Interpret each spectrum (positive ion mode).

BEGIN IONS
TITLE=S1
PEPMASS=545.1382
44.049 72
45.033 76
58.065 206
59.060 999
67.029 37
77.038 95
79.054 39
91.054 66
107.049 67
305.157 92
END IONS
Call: Low-mass fragments fit 107.049 C7H7O+, 91.054 C7H7+, 77.038 C6H5+, 59.060 C2H7N2+, 58.065 C3H8N+. Elutes at 4.8 min.

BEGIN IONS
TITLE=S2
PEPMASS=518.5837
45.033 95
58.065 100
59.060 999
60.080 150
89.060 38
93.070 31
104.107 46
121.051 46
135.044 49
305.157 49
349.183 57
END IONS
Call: Low-mass fragments fit 60.080 C3H10N+, 59.060 C2H7N2+, 58.065 C3H8N+, 45.033 C2H5O+. Elutes at 4.9 min.

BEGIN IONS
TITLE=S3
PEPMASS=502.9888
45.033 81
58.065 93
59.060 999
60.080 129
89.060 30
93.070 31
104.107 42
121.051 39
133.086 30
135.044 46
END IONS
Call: Low-mass fragments fit 60.080 C3H10N+, 59.060 C2H7N2+, 58.065 C3H8N+. Elutes at 5.0 min.

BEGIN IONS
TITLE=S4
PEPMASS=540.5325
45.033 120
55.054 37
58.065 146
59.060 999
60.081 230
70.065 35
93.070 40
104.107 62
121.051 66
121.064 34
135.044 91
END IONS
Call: Low-mass fragments fit 104.107 C5H14NO+, 60.081 C3H10N+, 59.060 C2H7N2+, 58.065 C3H8N+, 45.033 C2H5O+. Elutes at 4.8 min.

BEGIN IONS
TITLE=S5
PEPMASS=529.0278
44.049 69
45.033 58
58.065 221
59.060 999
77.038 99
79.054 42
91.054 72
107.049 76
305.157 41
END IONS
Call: Low-mass fragments fit 107.049 C7H7O+, 91.054 C7H7+, 77.038 C6H5+, 59.060 C2H7N2+, 58.065 C3H8N+. Elutes at 4.8 min.

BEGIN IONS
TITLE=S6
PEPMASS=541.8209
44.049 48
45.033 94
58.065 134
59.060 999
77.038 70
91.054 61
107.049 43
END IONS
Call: Low-mass fragments fit 91.054 C7H7+, 77.038 C6H5+, 59.060 C2H7N2+, 58.065 C3H8N+, 45.033 C2H5O+. Elutes at 5.0 min.

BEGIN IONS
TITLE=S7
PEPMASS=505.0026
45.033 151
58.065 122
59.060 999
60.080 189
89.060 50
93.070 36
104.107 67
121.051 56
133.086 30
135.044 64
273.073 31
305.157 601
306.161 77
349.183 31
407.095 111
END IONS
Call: Low-mass fragments fit 104.107 C5H14NO+, 89.060 C4H9O2+, 60.080 C3H10N+, 59.060 C2H7N2+, 58.065 C3H8N+. Elutes at 4.9 min.

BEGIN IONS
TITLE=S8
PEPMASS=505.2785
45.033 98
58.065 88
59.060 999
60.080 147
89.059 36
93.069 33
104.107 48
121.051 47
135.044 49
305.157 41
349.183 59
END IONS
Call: Low-mass fragments fit 60.080 C3H10N+, 59.060 C2H7N2+, 58.065 C3H8N+, 45.033 C2H5O+. Elutes at 5.0 min.

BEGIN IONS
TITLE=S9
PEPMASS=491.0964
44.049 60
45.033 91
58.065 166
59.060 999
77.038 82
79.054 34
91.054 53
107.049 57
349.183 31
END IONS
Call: Low-mass fragments fit 107.049 C7H7O+, 91.054 C7H7+, 77.038 C6H5+, 59.060 C2H7N2+, 58.065 C3H8N+, 45.033 C2H5O+. Ranked ion formulas (unconfirmed): C12H24N2NaO17+, score 0.09. Elutes at 4.9 min.

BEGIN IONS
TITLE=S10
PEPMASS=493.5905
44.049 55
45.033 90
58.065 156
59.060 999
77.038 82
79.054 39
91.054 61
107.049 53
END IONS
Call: Low-mass fragments fit 107.049 C7H7O+, 91.054 C7H7+, 77.038 C6H5+, 59.060 C2H7N2+, 58.065 C3H8N+, 45.033 C2H5O+. Elutes at 5.0 min.

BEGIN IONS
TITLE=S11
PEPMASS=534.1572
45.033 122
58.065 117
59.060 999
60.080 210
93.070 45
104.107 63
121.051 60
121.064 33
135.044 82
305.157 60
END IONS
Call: Low-mass fragments fit 104.107 C5H14NO+, 60.080 C3H10N+, 59.060 C2H7N2+, 58.065 C3H8N+. Elutes at 4.8 min.

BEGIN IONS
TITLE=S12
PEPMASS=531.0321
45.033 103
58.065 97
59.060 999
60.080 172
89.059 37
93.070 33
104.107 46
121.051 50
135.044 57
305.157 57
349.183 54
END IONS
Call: Low-mass fragments fit 60.080 C3H10N+, 59.060 C2H7N2+, 58.065 C3H8N+, 45.033 C2H5O+. Elutes at 4.9 min.

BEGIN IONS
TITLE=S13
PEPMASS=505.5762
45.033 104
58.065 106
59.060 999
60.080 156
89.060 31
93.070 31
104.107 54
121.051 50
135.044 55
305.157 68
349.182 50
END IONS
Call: Low-mass fragments fit 104.107 C5H14NO+, 60.080 C3H10N+, 59.060 C2H7N2+, 58.065 C3H8N+. Elutes at 4.9 min.

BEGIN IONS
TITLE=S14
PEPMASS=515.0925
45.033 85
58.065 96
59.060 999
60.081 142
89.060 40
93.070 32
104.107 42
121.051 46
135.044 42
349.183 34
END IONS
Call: Low-mass fragments fit 60.081 C3H10N+, 59.060 C2H7N2+, 58.065 C3H8N+, 45.033 C2H5O+. Elutes at 5.0 min.

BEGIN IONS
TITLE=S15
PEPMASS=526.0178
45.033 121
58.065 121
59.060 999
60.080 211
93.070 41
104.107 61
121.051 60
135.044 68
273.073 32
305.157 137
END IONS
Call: Low-mass fragments fit 104.107 C5H14NO+, 60.080 C3H10N+, 59.060 C2H7N2+, 58.065 C3H8N+. Elutes at 4.8 min.

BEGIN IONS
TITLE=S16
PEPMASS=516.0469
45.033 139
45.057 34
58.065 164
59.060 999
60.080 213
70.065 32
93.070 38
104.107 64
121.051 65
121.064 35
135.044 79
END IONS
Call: Low-mass fragments fit 104.107 C5H14NO+, 60.080 C3H10N+, 59.060 C2H7N2+, 58.065 C3H8N+. Elutes at 4.8 min.

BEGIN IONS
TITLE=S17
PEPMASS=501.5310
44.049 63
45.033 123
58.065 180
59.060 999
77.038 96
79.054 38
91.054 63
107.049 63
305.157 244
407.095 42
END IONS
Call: Low-mass fragments fit 107.049 C7H7O+, 91.054 C7H7+, 77.038 C6H5+, 59.060 C2H7N2+, 58.065 C3H8N+. Elutes at 4.9 min.

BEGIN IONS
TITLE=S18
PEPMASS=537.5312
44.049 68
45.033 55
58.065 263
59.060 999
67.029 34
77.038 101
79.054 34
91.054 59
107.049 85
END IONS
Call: Low-mass fragments fit 107.049 C7H7O+, 91.054 C7H7+, 77.038 C6H5+, 59.060 C2H7N2+, 58.065 C3H8N+, 45.033 C2H5O+. Elutes at 4.8 min.

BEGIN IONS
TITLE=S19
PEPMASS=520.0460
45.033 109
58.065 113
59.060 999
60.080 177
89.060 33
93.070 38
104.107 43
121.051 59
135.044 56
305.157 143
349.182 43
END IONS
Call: Low-mass fragments fit 60.080 C3H10N+, 59.060 C2H7N2+, 58.065 C3H8N+. Elutes at 4.9 min.

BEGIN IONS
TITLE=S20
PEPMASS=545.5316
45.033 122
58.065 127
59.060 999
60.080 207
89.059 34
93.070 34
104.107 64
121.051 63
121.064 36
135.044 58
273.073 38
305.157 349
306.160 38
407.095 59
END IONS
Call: Low-mass fragments fit 104.107 C5H14NO+, 60.080 C3H10N+, 59.060 C2H7N2+, 58.065 C3H8N+. Elutes at 4.9 min.

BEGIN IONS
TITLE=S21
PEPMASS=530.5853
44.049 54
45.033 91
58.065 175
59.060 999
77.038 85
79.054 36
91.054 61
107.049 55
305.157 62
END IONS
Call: Low-mass fragments fit 107.049 C7H7O+, 91.054 C7H7+, 77.038 C6H5+, 59.060 C2H7N2+, 58.065 C3H8N+, 45.033 C2H5O+. Elutes at 4.9 min.

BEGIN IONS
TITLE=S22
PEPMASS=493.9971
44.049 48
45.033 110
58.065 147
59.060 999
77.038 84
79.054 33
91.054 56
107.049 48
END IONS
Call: Low-mass fragments fit 91.054 C7H7+, 77.038 C6H5+, 59.060 C2H7N2+, 58.065 C3H8N+, 45.033 C2H5O+. Elutes at 5.0 min.

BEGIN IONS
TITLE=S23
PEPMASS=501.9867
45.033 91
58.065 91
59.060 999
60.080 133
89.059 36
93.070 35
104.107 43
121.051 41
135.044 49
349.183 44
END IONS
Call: Low-mass fragments fit 60.080 C3H10N+, 59.060 C2H7N2+, 58.065 C3H8N+. Elutes at 5.0 min.

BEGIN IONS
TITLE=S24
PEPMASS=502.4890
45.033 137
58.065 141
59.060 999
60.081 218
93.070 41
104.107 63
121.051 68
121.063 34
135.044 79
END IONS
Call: Low-mass fragments fit 104.107 C5H14NO+, 60.081 C3H10N+, 59.060 C2H7N2+, 58.065 C3H8N+. Elutes at 4.8 min.

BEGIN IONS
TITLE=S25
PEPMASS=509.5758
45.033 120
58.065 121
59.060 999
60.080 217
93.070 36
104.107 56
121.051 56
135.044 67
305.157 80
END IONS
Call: Low-mass fragments fit 104.107 C5H14NO+, 60.080 C3H10N+, 59.060 C2H7N2+, 58.065 C3H8N+. Ranked ion formulas (unconfirmed): C34H73N2+, score 0.21. Elutes at 4.8 min.

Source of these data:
Source given for the study: Water
Method: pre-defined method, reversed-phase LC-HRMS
Material: river water passive sampler extract
